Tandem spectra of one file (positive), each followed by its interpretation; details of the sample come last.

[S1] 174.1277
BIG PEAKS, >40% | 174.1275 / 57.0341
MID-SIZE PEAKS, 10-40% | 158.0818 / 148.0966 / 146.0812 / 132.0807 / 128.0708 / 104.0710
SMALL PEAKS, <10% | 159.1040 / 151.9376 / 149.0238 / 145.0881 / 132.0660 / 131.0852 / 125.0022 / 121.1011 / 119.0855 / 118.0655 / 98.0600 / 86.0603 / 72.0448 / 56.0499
Ion formula probably C12H16N+. Some main peaks are unassigned, so the spectrum may be mixed. Observed at 7.0 min.

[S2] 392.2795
BIG PEAKS, >40% | 74.0970 [C4H12N+]
MID-SIZE PEAKS, 10-40% | 173.1325 [C13H17+]
SMALL PEAKS, <10% | 218.7748 / 218.7484 / 201.1639 [C15H21+] / 187.1478 [C14H19+] / 175.1482 [C13H19+] / 161.1329 / 159.1171 / 147.1170 / 145.1014 / 135.1172 / 133.1014 / 131.0854 / 119.0858 / 117.0701 / 107.0861 / 95.0858 / 81.0703 / 75.1003 / 69.0705 / 57.0706 [C4H9+]
Ion formula probably C23H38NO4+. Estimated probability 0.86. Observed at 7.5 min.

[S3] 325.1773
BIG PEAKS, >40% | 325.1773 [C19H26NaO3+ precursor]
MID-SIZE PEAKS, 10-40% | 74.0970
SMALL PEAKS, <10% | 303.3244 / 269.2252 / 241.2691 / 179.9660 / 174.9919 / 127.1718 / 109.1017 [C8H13+] / 98.9847 / 95.0858 [C7H11+] / 89.0596 / 81.0703 [C6H9+] / 80.9481 / 57.0704 [C4H9+]
Ion formula probably C19H26NaO3+. May be an in-source fragment. Estimated probability 0.86. Observed at 7.3 min.

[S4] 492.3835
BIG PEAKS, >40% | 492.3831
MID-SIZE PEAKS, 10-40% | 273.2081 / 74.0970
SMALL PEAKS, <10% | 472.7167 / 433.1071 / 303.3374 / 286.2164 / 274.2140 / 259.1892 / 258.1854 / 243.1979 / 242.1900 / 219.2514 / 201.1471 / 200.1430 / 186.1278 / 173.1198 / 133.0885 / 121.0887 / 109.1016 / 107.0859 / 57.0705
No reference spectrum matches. No formula scored well. By mass alone: 109.1016 C8H13+, 107.0859 C8H11+, 74.0970 C4H12N+. Observed at 7.2 min.

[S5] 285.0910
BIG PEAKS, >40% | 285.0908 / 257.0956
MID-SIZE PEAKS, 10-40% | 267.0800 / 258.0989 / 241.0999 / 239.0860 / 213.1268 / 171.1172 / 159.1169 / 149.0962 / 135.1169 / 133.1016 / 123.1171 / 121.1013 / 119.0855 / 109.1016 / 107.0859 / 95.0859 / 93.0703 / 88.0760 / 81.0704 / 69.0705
Ion C20H13O2+, likely [M+H]+ of C20H12O2; structure open. Observed at 7.5 min.

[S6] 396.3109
BIG PEAKS, >40% | 74.0970
MID-SIZE PEAKS, 10-40% | 218.9251 / 57.0706 [C4H9+]
SMALL PEAKS, <10% | 218.9058 / 187.1113 / 168.0783 / 137.8195 / 101.0591 / 75.1002
Ion formula probably C23H42NO4+. Estimated probability 0.74. Observed at 7.4 min.

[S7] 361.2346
BIG PEAKS, >40% | 361.2349 [C20H34NaO4+ precursor] / 74.0970
MID-SIZE PEAKS, 10-40% | 288.0411 / 218.9540 / 191.1788 [C14H23+] / 121.1013 / 95.0858 [C7H11+] / 90.9770 / 81.0702 [C6H9+]
SMALL PEAKS, <10% | 301.1788 / 287.2346 [C18H32NaO+ loss of C2H2O3] / 218.9799 / 215.1406 [C13H20NaO+] / 201.0902 / 149.1323 [C11H17+] / 133.1013 / 119.0853 [C9H11+] / 109.1014 [C8H13+] / 108.9325 / 107.0856 [C8H11+] / 105.0699 [C8H9+] / 93.0701 [C7H9+]
Ion C20H34NaO4+, likely [M+Na]+ of C20H34O4; structure open. This ion alone may not settle the call. Estimated probability 0.79. Observed at 7.4 min.

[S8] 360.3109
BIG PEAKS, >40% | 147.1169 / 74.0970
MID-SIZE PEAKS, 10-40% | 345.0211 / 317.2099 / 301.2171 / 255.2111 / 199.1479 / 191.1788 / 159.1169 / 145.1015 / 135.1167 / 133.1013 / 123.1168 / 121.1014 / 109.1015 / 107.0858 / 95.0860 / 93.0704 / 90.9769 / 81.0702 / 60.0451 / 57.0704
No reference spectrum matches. No formula scored well. By mass alone: 159.1169 C12H15+, 147.1169 C11H15+, 145.1015 C11H13+, 123.1168 C9H15+, 109.1015 C8H13+, 107.0858 C8H11+, 95.0860 C7H11+, 93.0704 C7H9+, 81.0702 C6H9+. Observed at 7.5 min.

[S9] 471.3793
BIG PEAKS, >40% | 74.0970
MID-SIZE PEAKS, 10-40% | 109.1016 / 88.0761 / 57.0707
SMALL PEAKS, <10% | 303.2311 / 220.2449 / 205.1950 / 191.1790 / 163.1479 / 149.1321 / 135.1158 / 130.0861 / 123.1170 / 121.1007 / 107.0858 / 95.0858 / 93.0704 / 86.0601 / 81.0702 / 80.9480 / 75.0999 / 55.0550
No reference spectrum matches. No formula scored well. By mass alone: 109.1016 C8H13+, 95.0858 C7H11+, 88.0761 C4H10NO+. Observed at 7.6 min.

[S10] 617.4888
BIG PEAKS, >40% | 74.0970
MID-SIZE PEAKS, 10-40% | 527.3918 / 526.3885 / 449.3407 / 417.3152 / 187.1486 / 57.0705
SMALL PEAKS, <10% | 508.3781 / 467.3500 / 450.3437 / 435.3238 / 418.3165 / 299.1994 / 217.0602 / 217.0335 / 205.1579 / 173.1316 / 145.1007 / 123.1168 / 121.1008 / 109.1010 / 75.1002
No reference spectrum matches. No formula scored well. By mass alone: 123.1168 C9H15+, 109.1010 C8H13+. Observed at 7.2 min.

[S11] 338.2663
BIG PEAKS, >40% | 338.2673 [C18H37NNaO3+ precursor]
MID-SIZE PEAKS, 10-40% | 201.0886 / 191.1795 / 74.0970 [C4H12N+]
SMALL PEAKS, <10% | 281.1516 / 229.1211 / 218.2686 / 192.1835 / 173.1327 [C13H17+] / 161.1329 [C12H17+] / 161.0569 / 160.0494 / 135.1169 / 121.1016 / 119.0857 [C9H11+] / 109.1017 [C8H13+] / 107.0856 [C8H11+] / 95.0860 [C7H11+] / 90.9775 / 81.0704 [C6H9+] / 69.0705 [C5H9+] / 60.0451 [C2H6NO+]
Ion formula probably C18H37NNaO3+. This ion alone may not settle the call. Estimated probability 0.71. Observed at 7.5 min.

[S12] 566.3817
BIG PEAKS, >40% | 566.3815 [C33H53NNaO5+ precursor]
MID-SIZE PEAKS, 10-40% | 74.0970 [C4H12N+]
SMALL PEAKS, <10% | 303.3204 / 114.1250 / 90.9773 / 80.9483 / 62.9328 / 62.9296
Ion formula probably C33H53NNaO5+. This ion alone may not settle the call. Estimated probability 0.56. Observed at 7.2 min.

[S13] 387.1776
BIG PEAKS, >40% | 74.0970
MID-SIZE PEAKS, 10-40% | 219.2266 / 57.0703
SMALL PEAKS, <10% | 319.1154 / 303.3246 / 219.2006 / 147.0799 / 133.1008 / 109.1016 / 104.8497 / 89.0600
Composition C20H28NaO6+; not identified further. This ion alone may not settle the call. Some main peaks are unassigned, so the spectrum may be mixed. Observed at 7.2 min.

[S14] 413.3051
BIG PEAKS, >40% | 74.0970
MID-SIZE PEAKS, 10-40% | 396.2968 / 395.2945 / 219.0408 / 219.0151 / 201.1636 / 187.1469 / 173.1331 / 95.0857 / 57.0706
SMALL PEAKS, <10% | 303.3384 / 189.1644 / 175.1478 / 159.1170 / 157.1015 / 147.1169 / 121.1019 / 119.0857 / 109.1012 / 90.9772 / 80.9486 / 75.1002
Ion formula probably C27H41O3+. Some main peaks are unassigned, so the spectrum may be mixed. Observed at 7.5 min.

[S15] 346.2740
BIG PEAKS, >40% | 287.2366 [C20H31O+ loss of C2H5NO] / 217.1223 [C14H17O2+] / 191.1793 [C14H23+] / 149.0960 [C10H13O+]
MID-SIZE PEAKS, 10-40% | 346.2758 [C22H36NO2+ precursor] / 288.2402 / 285.1849 / 269.1902 [C19H25O+ loss of C3H11NO] / 261.1483 / 199.1120 / 189.1631 [C14H21+] / 171.1167 [C13H15+] / 147.1172 [C11H15+] / 135.1170 / 121.1015 / 119.0857 [C9H11+] / 109.1014 [C8H13+] / 107.0857 [C8H11+] / 95.0858 [C7H11+] / 83.0496 [C5H7O+] / 81.0705 [C6H9+] / 74.0970 [C4H12N+]
Ion formula probably C22H36NO2+. Estimated probability 0.86. Observed at 7.1 min.

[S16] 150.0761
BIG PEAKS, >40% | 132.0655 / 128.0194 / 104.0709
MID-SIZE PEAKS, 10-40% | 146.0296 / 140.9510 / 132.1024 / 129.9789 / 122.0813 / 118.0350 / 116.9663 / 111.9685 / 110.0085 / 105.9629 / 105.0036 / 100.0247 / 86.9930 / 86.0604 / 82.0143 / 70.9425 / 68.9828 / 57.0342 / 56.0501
Ion C5H12NO4+, likely [M+H]+ of C5H11NO4; structure open. Some main peaks are unassigned, so the spectrum may be mixed. Observed at 6.9 min.

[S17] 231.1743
BIG PEAKS, >40% | 231.1742 [C16H23O+ precursor]
MID-SIZE PEAKS, 10-40% | 174.1277 / 151.0754 / 73.0289
SMALL PEAKS, <10% | 216.1496 / 213.1636 [C16H21+ loss of H2O] / 188.0907 / 185.1321 [C14H17+ loss of C2H6O] / 175.1113 [C12H15O+ loss of C4H8] / 173.1323 [C13H17+ loss of C3H6O] / 171.1169 [C13H15+ loss of C3H8O] / 159.1167 [C12H15+ loss of C4H8O] / 157.1013 [C12H13+ loss of C4H10O] / 147.1162 [C11H15+ loss of C5H8O] / 145.1014 [C11H13+ loss of C5H10O] / 131.0855 [C10H11+] / 121.1018 / 119.0854 [C9H11+] / 109.1013 [C8H13+] / 109.0650 [C7H9O+] / 95.0854 [C7H11+] / 69.0338 [C4H5O+]
Composition C16H23O+; not identified further. Estimated probability 0.95. Observed at 6.9 min.

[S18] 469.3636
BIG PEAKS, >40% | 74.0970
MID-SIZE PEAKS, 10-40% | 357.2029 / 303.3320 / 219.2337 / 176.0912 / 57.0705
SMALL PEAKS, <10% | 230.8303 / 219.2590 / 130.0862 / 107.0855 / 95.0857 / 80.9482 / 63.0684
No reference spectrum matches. Tentative formulas, best first: C26H49N2O5+ (38% of fragment height). By mass alone: 130.0862 C6H12NO2+, 107.0855 C8H11+, 95.0857 C7H11+, 74.0970 C4H12N+. Observed at 7.5 min.

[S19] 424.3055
BIG PEAKS, >40% | 74.0970 [C4H12N+]
MID-SIZE PEAKS, 10-40% | 217.0863 [C13H13O3+] / 57.0706 [C4H9+]
SMALL PEAKS, <10% | 316.8745 / 303.3460 / 303.3135 / 187.1108 / 120.9052 / 90.9768 / 81.0704 [C6H9+] / 69.0705
Ion formula probably C24H42NO5+. Estimated probability 0.85. Observed at 7.1 min.

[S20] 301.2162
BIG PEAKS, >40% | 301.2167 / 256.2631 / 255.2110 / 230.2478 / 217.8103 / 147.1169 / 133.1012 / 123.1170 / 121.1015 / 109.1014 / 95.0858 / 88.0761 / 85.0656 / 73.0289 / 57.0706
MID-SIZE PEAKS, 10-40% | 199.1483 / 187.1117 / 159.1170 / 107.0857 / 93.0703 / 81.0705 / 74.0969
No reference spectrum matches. No formula scored well. Mass differences fit CH2O2 to 255.2110. By mass alone: 159.1170 C12H15+, 147.1169 C11H15+, 123.1170 C9H15+, 109.1014 C8H13+, 107.0857 C8H11+, 95.0858 C7H11+, 93.0703 C7H9+, 88.0761 C4H10NO+, 74.0969 C4H12N+, 73.0289 C3H5O2+. Observed at 7.3 min.

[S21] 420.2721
BIG PEAKS, >40% | 74.0970 [C4H12N+]
MID-SIZE PEAKS, 10-40% | 402.2619 [C22H37NNaO4+ loss of H2O] / 152.0683 [C6H11NNaO2+] / 90.9769 / 57.0705 [C4H9+]
SMALL PEAKS, <10% | 420.2722 [C22H39NNaO5+ precursor] / 403.2636 / 304.2344 / 303.3416 / 303.2309 / 191.1786 / 159.1166 [C12H15+] / 149.0236 [C8H5O3+] / 135.1163 / 121.1010 / 109.1017 [C8H13+] / 95.0861 [C7H11+] / 85.1019 [C6H13+] / 81.0705 [C6H9+] / 80.9485 / 75.1004 / 71.0862 [C5H11+]
Ion formula probably C22H39NNaO5+. This ion alone may not settle the call. Estimated probability 0.76. Observed at 7.6 min.

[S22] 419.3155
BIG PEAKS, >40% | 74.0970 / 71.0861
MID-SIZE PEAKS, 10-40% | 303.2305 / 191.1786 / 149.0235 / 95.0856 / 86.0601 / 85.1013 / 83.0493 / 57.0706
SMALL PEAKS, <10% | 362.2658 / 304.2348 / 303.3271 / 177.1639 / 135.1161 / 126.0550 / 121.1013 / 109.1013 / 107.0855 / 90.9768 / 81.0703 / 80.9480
Ion C26H43O4+, likely [M+H]+ of C26H42O4; structure open. Observed at 6.9 min.

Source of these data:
Source given for the study: environmental samples
Instrument: Q Exactive HF
Preparation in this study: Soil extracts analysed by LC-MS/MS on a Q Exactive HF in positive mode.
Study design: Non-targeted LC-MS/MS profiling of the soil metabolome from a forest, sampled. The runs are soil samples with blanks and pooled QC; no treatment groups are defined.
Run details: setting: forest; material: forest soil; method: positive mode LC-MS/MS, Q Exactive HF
Data set: Tuebingen Forest Soil Meta-Metabolome
